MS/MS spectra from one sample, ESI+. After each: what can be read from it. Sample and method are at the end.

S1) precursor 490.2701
69.9730 5
91.0545 33 C7H7+
93.0598 4
105.0337 100 C7H5O+
117.0696 24 C9H9+
134.0966 6 C9H12N+
178.0985 4 C9H12N3O+
194.1178 80 C11H16NO2+
224.1072 18 C15H14NO+
445.2126 45 C27H29N2O4+ (loss of C2H7N)
472.8452 5
ID: Ion formula probably C29H36N3O4+. It comes off at 1042 s.

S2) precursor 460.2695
69.0336 5 C4H5O+
91.0541 5 C7H7+
107.0857 21 C8H11+
119.0858 100 C9H11+
135.0803 14 C9H11O+
281.1378 7
325.1328 4
415.2109 52
460.2714 46 precursor
ID: Ion formula probably C26H38NO6+. A better scan would help confirm this. It comes off at 1045 s.

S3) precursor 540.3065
60.0811 3 C3H10N+
67.0544 3 C5H7+
71.0731 3
79.0543 1
81.0700 3 C6H9+
86.0966 12 C5H12N+
95.0857 1
104.1072 47 C5H14NO+
481.2336 43 C23H39NaO7P+ (loss of C3H9N)
540.3070 100 precursor
ID: Ion C26H48NNaO7P+, likely [M+Na]+ of C26H48NO7P; structure open. Likely class: Glycerophospholipids. It comes off at 1046 s.

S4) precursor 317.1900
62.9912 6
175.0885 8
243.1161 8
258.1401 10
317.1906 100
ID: The ion is C23H25O+. A better scan would help confirm this. It comes off at 1052 s.

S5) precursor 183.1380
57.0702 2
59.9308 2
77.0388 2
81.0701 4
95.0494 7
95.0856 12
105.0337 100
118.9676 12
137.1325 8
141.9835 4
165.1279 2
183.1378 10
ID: Ion formula probably C11H19O2+. Much of the strong signal is not assigned to this ion. It comes off at 1057 s.

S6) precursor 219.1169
69.0322 1
88.1194 1
91.0543 10 C7H7+ (loss of C10H8)
105.0701 7 C8H9+ (loss of C9H6)
117.0701 3 C9H9+ (loss of C8H6)
119.0859 2
122.9514 1
123.0245 6
129.0701 5 C10H9+ (loss of C7H6)
130.0781 2
131.0858 29 C10H11+ (loss of C7H4)
133.1021 2
142.0788 2
143.0860 16 C11H11+ (loss of C6H4)
144.0938 2
145.1016 9
157.1014 3
158.1101 2
159.1171 34
177.1280 2
178.0780 15 C14H10+•
187.1484 55
191.0859 16 C15H11+ (loss of C2H4)
201.1275 3
203.0857 6 C16H11+ (loss of CH4)
204.0938 26 C16H12+•
219.1174 100 precursor
ID: The ion is C17H15+. It comes off at 1062 s.

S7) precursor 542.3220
56.9991 1
63.9655 1
67.0545 3 C5H7+
71.0728 4
86.0966 10 C5H12N+
104.1072 40 C5H14NO+
483.2494 39 C23H41NaO7P+ (loss of C3H9N)
542.3225 100 precursor
ID: Ion C26H50NNaO7P+, likely [M+Na]+ of C26H50NO7P; structure open. Likely class: Glycerophospholipids. It comes off at 1072 s.

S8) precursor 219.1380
55.0547 4
57.0703 3
79.0543 3
81.0701 4
91.0545 23 C7H7+ (loss of C7H12O2)
93.0702 3
105.0702 27 C8H9+ (loss of C6H10O2)
107.0854 3
116.0620 4
117.0700 23 C9H9+ (loss of C5H10O2)
119.0860 21 C9H11+ (loss of C5H8O2)
123.0241 3
128.0621 2
129.0702 4
130.0778 10 C10H10+•
131.0858 42 C10H11+ (loss of C4H8O2)
133.1014 21 C10H13+ (loss of C4H6O2)
135.0807 2
143.0855 14 C11H11+ (loss of C3H8O2)
145.0646 4
145.1013 47 C11H13+ (loss of C3H6O2)
147.1165 2
157.1012 10 C12H13+ (loss of C2H6O2)
158.1092 2
159.1167 17 C12H15+ (loss of C2H4O2)
163.0756 18 C10H11O2+ (loss of C4H8)
173.1324 4
177.0908 13 C11H13O2+ (loss of C3H6)
177.1275 37 C12H17O+ (loss of C2H2O)
187.1484 100
201.1276 4 C14H17O+ (loss of H2O)
201.1634 2
219.1380 52 precursor
ID: The ion is C14H19O2+. It comes off at 1074 s.

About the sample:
Sample origin: Camellia sinensis
Instrument: Thermo Q-Exactive Focus
Material: dark tea leaves
Treatment: Pu-erh tea
Time: 6 years storage
Factory: Yunnan Menghai Tea Factory
Project: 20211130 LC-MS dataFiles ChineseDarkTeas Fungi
Tags: Chinese dark teas, fungi
